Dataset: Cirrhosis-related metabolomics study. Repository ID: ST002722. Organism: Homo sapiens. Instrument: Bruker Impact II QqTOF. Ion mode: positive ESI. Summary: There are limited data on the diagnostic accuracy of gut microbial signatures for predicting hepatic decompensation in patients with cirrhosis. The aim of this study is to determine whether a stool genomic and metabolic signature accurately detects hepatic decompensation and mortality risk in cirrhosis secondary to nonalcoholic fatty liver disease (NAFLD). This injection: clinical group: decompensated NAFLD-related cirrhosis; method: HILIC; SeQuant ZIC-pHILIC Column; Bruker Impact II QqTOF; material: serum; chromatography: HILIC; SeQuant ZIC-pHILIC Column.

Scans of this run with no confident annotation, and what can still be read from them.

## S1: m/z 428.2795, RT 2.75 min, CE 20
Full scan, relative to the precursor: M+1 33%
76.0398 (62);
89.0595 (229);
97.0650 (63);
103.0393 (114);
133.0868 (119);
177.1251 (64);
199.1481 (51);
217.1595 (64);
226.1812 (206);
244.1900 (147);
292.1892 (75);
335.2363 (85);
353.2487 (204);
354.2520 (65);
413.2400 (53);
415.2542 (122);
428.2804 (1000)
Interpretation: Ion formula probably C19H43NO7P+. The call may need more than this one scan.
Peak assignments: 89.0595 C4H9O2+; 97.0650 C6H9O+; 103.0393 C4H7O3+; 133.0868 C6H13O3+; 199.1481 C15H19+; 217.1595 C15H21O+; 226.1812 C13H24NO2+; 244.1900 C13H26NO3+; 335.2363 C17H36O4P+ loss of C2H7NO3; 353.2487 C17H38O5P+ loss of C2H5NO2; 428.2804 precursor

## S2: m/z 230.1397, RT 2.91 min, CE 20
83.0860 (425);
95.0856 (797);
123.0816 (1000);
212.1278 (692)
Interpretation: C11H20NO4+; most likely C11H19NO4 as [M+H]+. No structure assigned.
Peak assignments: 83.0860 C6H11+; 95.0856 C7H11+; 123.0816 C8H11O+; 212.1278 C11H18NO3+ loss of H2O

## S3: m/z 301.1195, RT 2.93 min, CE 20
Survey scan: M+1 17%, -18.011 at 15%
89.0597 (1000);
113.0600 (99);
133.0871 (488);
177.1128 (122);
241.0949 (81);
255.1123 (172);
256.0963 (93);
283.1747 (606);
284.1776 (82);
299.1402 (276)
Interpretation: The ion is C16H17N2O4+. This scan alone may not settle the call.

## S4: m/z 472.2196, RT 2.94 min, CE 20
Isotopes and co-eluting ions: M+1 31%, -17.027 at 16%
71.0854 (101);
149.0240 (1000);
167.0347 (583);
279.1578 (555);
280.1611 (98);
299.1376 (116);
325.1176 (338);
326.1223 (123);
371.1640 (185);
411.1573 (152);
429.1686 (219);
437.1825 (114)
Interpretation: Ion formula probably C22H34NO10+.
Peak assignments: 71.0854 C5H11+; 149.0240 C8H5O3+; 167.0347 C8H7O4+; 279.1578 C16H23O4+; 437.1825 C22H29O9+ loss of H2O + NH3

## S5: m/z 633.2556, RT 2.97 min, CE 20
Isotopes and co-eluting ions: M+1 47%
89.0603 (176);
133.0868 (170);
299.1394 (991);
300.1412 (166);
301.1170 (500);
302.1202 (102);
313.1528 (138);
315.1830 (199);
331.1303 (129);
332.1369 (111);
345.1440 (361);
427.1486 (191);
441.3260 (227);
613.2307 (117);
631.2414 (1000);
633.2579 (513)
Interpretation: Ion formula probably C33H37N4O9+. The call may need more than this one scan.
Peak assignments: 299.1394 C17H19N2O3+; 331.1303 C17H19N2O5+; 332.1369 C14H22NO8+; 633.2579 precursor

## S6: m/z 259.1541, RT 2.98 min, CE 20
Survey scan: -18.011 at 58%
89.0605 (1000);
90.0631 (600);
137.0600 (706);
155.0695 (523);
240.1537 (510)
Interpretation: The ion is C13H23O5+. This scan alone may not settle the call.
Peak assignments: 89.0605 C4H9O2+; 137.0600 C8H9O2+; 155.0695 C8H11O3+

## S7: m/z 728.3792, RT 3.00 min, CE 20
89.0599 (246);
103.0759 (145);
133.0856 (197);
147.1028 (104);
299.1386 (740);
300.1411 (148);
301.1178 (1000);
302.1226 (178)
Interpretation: Small ions: 89.0599 C4H9O2+. Commonly read as 89.0599 (polyethylene glycol unit), though other structures fit. Formula candidates: C36H59NO12P+ (100% of fragment height); C43H54NO9+ (100% of fragment height). The spectrum may be mixed.

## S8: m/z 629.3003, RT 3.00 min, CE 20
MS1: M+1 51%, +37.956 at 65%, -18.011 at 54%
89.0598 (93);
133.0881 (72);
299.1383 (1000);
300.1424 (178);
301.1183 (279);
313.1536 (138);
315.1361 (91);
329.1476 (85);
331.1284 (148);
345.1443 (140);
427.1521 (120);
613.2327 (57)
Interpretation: Small ions: 89.0598 C4H9O2+.

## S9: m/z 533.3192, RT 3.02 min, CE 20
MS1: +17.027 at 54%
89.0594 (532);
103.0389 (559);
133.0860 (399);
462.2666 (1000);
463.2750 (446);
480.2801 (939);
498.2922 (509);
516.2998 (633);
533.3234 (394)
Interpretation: Ion formula probably C27H46N2NaO7+. Another ion of the same compound would help confirm this.
Peak assignments: 103.0389 C4H7O3+; 516.2998 C27H43NNaO7+ loss of NH3; 533.3234 precursor

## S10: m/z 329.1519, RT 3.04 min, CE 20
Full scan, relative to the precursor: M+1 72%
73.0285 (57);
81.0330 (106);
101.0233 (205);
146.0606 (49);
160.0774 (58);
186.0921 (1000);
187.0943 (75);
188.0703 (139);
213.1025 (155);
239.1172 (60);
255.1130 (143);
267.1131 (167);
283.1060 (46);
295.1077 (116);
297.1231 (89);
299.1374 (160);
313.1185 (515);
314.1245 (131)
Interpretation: Small ions: 73.0285 C3H5O2+.

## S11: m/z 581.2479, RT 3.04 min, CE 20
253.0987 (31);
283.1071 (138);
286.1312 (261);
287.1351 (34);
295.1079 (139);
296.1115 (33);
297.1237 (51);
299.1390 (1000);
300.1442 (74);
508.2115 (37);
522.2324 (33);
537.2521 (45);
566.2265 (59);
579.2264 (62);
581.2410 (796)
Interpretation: Formula candidates: C29H38N2NaO9+ (91% of fragment height).

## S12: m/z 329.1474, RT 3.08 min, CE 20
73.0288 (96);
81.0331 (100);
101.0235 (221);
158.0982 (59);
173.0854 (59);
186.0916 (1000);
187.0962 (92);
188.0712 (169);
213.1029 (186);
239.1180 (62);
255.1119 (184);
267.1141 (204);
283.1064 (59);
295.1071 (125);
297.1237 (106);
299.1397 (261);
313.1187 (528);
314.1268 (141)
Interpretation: Neutral losses: CH4O to 297.1237. Small ions: 73.0288 C3H5O2+.

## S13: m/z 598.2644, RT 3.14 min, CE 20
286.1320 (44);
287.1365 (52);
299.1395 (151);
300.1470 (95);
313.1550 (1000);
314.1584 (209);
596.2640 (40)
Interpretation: Formula candidates: C32H40NO10+ (90% of fragment height).

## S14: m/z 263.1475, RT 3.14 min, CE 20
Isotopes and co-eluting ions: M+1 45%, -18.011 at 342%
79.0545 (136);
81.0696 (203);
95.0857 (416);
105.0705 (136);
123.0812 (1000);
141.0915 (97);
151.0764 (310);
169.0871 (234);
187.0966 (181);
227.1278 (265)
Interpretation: Neutral losses: 2 H2O to 227.1278. Small ions: 105.0705 C8H9+, 79.0545 C6H7+.

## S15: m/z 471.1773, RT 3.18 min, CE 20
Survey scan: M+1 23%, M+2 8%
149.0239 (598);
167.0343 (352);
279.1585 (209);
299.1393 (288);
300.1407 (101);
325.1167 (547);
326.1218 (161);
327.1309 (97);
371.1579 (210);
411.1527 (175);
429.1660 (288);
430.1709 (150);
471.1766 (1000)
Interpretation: Neutral losses: C2H2O to 429.1660, C6H10O4 to 325.1167. Formula candidates: C24H27N2O8+ (100% of fragment height).

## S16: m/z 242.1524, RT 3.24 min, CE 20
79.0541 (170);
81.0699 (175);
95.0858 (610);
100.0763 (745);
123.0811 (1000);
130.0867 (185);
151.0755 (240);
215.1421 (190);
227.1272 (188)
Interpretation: Neutral losses: HCN to 215.1421. Formula candidates: C16H20NO+ (74% of fragment height); C11H20N3O3+ (92% of fragment height).

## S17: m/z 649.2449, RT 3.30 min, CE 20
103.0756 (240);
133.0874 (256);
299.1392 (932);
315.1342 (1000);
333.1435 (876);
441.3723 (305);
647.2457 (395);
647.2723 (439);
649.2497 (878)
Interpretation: Formula candidates: C27H41N2O16+ (68% of fragment height).

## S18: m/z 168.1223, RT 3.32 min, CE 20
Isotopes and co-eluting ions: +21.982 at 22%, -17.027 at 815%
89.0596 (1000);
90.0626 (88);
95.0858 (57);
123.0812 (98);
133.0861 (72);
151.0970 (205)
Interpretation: [M+NH4]+ of C6H14O4, probably Triethylene glycol, OCCOCCOCCO.
Peak assignments: 89.0596 C4H9O2+ (piece *CCOCCO); 133.0861 C6H13O3+ loss of H2O + NH3; 151.0970 C6H15O4+ loss of NH3
Chance of each structure for C6H14O4 [M+NH4]+: Triethylene glycol, OCCOCCOCCO 0.80; none of these 0.20

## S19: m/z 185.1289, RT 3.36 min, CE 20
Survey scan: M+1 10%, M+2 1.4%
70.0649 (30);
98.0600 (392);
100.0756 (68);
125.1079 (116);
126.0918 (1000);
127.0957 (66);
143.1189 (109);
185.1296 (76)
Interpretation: [M+H]+ of C9H16N2O2, probably N-[3-(2-oxopyrrolidin-1-yl)propyl]acetamide, CC(=O)NCCCN1CCCC1=O.
Peak assignments: 98.0600 C5H8NO+ loss of C4H9NO; 100.0756 C5H10NO+ loss of C4H7NO; 125.1079 C7H13N2+ loss of C2H4O2; 126.0918 C7H12NO+ (piece *CCCN1CCCC1=O); 143.1189 C7H15N2O+ loss of C2H2O; 185.1296 precursor
Chance of each structure for C9H16N2O2 [M+H]+: N-[3-(2-oxopyrrolidin-1-yl)propyl]acetamide, CC(=O)NCCCN1CCCC1=O 0.78; none of these 0.22

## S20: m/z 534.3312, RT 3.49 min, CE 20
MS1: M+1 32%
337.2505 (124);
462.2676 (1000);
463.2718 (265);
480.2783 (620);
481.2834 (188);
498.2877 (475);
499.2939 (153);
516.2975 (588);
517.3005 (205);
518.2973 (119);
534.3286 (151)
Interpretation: [M+NH4]+ of C26H45NO7S; a weak lead is Taurocholic acid, CC(CCC(=O)NCCS(=O)(=O)O)C1CCC2C3C(O)CC4CC(O)CCC4(C)C3CC(O)C12C or something close to it. What was isolated is the M+1 isotope of that ion.

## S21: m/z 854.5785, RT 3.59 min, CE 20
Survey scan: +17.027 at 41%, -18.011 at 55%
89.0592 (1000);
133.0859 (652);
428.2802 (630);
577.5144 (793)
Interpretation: Ion formula probably C43H85NO13P+.
Peak assignments: 89.0592 C4H9O2+; 133.0859 C6H13O3+

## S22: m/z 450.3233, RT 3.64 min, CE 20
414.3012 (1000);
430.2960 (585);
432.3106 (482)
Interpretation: Likely glycodeoxycholic acid, CC(CCC(=O)NCC(=O)O)C1CCC2C3CCC4CC(O)CCC4(C)C3CC(O)C12C or a close isomer (C26H43NO5, [M+H]+).
Peak assignments: 414.3012 C26H40NO3+ loss of 2 H2O; 432.3106 C26H42NO4+ loss of H2O
Chance of each structure for C26H43NO5 [M+H]+: glycodeoxycholic acid, CC(CCC(=O)NCC(=O)O)C1CCC2C3CCC4CC(O)CCC4(C)C3CC(O)C12C 0.44; Glycoursodeoxycholic acid, CC(CCC(=O)NCC(=O)O)C1CCC2C3C(O)CC4CC(O)CCC4(C)C3CCC12C 0.04; Glycohyodeoxycholic acid, CC(CCC(=O)NCC(=O)O)C1CCC2C3CC(O)C4CC(O)CCC4(C)C3CCC12C 0.03; none of these 0.49

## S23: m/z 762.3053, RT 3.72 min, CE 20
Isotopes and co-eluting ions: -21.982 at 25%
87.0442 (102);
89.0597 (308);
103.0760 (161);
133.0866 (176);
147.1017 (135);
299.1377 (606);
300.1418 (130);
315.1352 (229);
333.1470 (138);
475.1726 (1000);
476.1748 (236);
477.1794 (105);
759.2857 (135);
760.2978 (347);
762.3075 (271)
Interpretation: Small ions: 89.0597 C4H9O2+, 87.0442 C4H7O2+. Commonly read as 89.0597 (polyethylene glycol unit), though other structures fit.

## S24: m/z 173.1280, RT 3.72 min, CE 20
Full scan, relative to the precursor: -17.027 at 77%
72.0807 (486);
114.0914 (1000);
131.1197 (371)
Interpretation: [M+H]+ of C8H16N2O2, probably N-(4-acetamidobutyl)acetamide, CC(=O)NCCCCNC(C)=O.
Peak assignments: 72.0807 C4H10N+; 114.0914 C6H12NO+ (piece *CCCCNC(C)=O); 131.1197 C6H15N2O+ loss of C2H2O
Chance of each structure for C8H16N2O2 [M+H]+: N-(4-acetamidobutyl)acetamide, CC(=O)NCCCCNC(C)=O 0.78; none of these 0.22

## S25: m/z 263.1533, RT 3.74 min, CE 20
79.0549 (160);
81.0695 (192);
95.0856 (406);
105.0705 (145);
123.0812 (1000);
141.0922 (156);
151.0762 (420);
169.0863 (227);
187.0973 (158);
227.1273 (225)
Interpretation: Small ions: 105.0705 C8H9+, 79.0549 C6H7+.
